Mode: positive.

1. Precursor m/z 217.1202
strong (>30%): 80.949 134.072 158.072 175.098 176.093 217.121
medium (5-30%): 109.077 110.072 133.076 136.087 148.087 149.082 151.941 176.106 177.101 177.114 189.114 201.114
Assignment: Best ion formula, uncertain: C10H13N6+. This spectrum alone may not be enough to confirm it. tR 8.0 min.
Assigned peaks: 109.077: C6H9N2+; 110.072: C5H8N3+; 133.076: C8H9N2+ (loss of C2H4N4); 134.072: C7H8N3+ (loss of C3H5N3); 136.087: C7H10N3+ (loss of C3H3N3); 148.087: C8H10N3+ (loss of C2H3N3); 149.082: C7H9N4+ (loss of C3H4N2); 158.072: C9H8N3+ (loss of CH5N3); 175.098: C9H11N4+ (loss of CH2N2); 176.093: C8H10N5+ (loss of C2H3N); 176.106: C9H12N4+•; 177.101: C8H11N5+•; 217.121: C10H13N6+ (precursor)

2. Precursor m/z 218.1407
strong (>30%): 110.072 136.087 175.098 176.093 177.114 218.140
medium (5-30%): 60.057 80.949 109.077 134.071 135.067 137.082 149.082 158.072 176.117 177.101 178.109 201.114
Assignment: Best ion formula, uncertain: C11H16N5+. tR 8.0 min.
Assigned peaks: 109.077: C6H9N2+; 110.072: C5H8N3+; 134.071: C7H8N3+ (loss of C4H8N2); 135.067: C6H7N4+ (loss of C5H9N); 136.087: C7H10N3+ (loss of C4H6N2); 137.082: C6H9N4+ (loss of C5H7N); 149.082: C7H9N4+ (loss of C4H7N); 158.072: C9H8N3+ (loss of C2H8N2); 175.098: C9H11N4+ (loss of C2H5N); 178.109: C8H12N5+ (loss of C3H4); 201.114: C11H13N4+ (loss of NH3); 218.140: C11H16N5+ (precursor)

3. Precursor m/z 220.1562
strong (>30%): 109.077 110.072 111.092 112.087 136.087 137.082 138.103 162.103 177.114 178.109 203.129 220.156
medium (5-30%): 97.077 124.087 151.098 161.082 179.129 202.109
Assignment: Best ion formula, uncertain: C11H18N5+. tR 8.0 min.
Assigned peaks: 97.077: C5H9N2+; 109.077: C6H9N2+; 110.072: C5H8N3+; 111.092: C6H11N2+; 112.087: C5H10N3+; 124.087: C6H10N3+ (loss of C5H8N2); 136.087: C7H10N3+ (loss of C4H8N2); 137.082: C6H9N4+ (loss of C5H9N); 138.103: C7H12N3+ (loss of C4H6N2); 151.098: C7H11N4+ (loss of C4H7N); 161.082: C8H9N4+ (loss of C3H9N); 162.103: C9H12N3+ (loss of C2H6N2); 178.109: C8H12N5+ (loss of C3H6); 179.129: C9H15N4+ (loss of C2H3N); 203.129: C11H15N4+ (loss of NH3); 220.156: C11H18N5+ (precursor)

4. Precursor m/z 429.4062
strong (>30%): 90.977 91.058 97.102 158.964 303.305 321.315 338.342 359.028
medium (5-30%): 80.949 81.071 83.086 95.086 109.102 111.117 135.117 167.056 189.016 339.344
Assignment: Best ion formula, uncertain: C25H53N2O3+. A better scan would help confirm this. tR 8.0 min.
Assigned peaks: 81.071: C6H9+; 83.086: C6H11+; 95.086: C7H11+; 97.102: C7H13+; 109.102: C8H13+; 111.117: C8H15+; 135.117: C10H15+; 303.305: C22H39+; 321.315: C22H41O+; 338.342: C22H44NO+ (loss of C3H9NO2)

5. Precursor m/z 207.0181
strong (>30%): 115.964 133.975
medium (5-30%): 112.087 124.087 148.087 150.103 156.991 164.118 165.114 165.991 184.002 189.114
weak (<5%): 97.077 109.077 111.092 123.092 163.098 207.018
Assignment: No confident formula. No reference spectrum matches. tR 8.0 min.

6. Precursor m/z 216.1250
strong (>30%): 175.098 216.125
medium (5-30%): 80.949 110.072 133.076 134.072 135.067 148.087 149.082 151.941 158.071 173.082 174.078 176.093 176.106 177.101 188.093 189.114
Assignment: Best ion formula, uncertain: C11H14N5+. A better scan would help confirm this. tR 8.0 min.
Assigned peaks: 110.072: C5H8N3+; 133.076: C8H9N2+ (loss of C3H5N3); 134.072: C7H8N3+ (loss of C4H6N2); 135.067: C6H7N4+ (loss of C5H7N); 148.087: C8H10N3+ (loss of C3H4N2); 149.082: C7H9N4+ (loss of C4H5N); 158.071: C9H8N3+ (loss of C2H6N2); 173.082: C9H9N4+ (loss of C2H5N); 174.078: C8H8N5+ (loss of C3H6); 175.098: C9H11N4+ (loss of C2H3N); 176.093: C8H10N5+ (loss of C3H4); 176.106: C9H12N4+•; 188.093: C9H10N5+ (loss of C2H4); 189.114: C10H13N4+ (loss of HCN); 216.125: C11H14N5+ (precursor)

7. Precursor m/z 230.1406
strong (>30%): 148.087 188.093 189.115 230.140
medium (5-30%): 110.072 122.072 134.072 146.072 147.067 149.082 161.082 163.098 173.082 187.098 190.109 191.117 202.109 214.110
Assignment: Best ion formula, uncertain: C12H16N5+. This spectrum alone may not be enough to confirm it. tR 8.0 min.
Assigned peaks: 110.072: C5H8N3+; 122.072: C6H8N3+; 134.072: C7H8N3+ (loss of C5H8N2); 146.072: C8H8N3+ (loss of C4H8N2); 147.067: C7H7N4+ (loss of C5H9N); 148.087: C8H10N3+ (loss of C4H6N2); 149.082: C7H9N4+ (loss of C5H7N); 161.082: C8H9N4+ (loss of C4H7N); 163.098: C8H11N4+ (loss of C4H5N); 173.082: C9H9N4+ (loss of C3H7N); 187.098: C10H11N4+ (loss of C2H5N); 188.093: C9H10N5+ (loss of C3H6); 189.115: C10H13N4+ (loss of C2H3N); 190.109: C9H12N5+ (loss of C3H4); 191.117: C9H13N5+•; 202.109: C10H12N5+ (loss of C2H4); 214.110: C11H12N5+ (loss of CH4); 230.140: C12H16N5+ (precursor)

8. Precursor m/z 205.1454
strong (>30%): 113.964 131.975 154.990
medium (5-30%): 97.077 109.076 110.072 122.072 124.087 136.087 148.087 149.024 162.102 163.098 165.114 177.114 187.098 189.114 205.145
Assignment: Losses from the precursor: C3H6 to 163.098. By mass alone: 162.102 C9H12N3+, 148.087 C8H10N3+, 136.087 C7H10N3+, 124.087 C6H10N3+, 122.072 C6H8N3+, 109.076 C6H9N2+, 97.077 C5H9N2+. No confident formula. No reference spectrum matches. tR 8.0 min.

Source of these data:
Source: Mus musculus
Acquired on: Q Exactive Plus
Study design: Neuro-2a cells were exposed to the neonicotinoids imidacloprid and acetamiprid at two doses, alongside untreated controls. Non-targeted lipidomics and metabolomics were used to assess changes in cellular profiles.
Strain: Neuro-2a
Treatment: acetamiprid
Material: cells
Data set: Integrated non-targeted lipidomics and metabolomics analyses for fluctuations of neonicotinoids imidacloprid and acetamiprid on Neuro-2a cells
